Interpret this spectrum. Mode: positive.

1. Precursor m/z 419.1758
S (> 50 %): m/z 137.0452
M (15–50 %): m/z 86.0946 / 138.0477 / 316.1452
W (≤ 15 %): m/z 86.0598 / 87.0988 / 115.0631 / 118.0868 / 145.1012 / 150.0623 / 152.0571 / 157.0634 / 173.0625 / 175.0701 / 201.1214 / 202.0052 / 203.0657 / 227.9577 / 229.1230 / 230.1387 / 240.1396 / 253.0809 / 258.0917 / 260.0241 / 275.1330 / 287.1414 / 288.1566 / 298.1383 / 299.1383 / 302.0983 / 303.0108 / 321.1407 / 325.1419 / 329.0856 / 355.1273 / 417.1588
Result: By mass alone: 145.1012 C11H13+, 86.0598 C4H8NO+. Retention time: 77 s.

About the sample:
Sample origin: Homo sapiens
Acquired on: maXis
Study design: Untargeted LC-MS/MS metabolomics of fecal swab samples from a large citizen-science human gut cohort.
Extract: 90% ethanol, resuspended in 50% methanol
Clinical group: unhealthy (not otherwise specified)
Material: feces
Data set: AmericanGut3K dataset
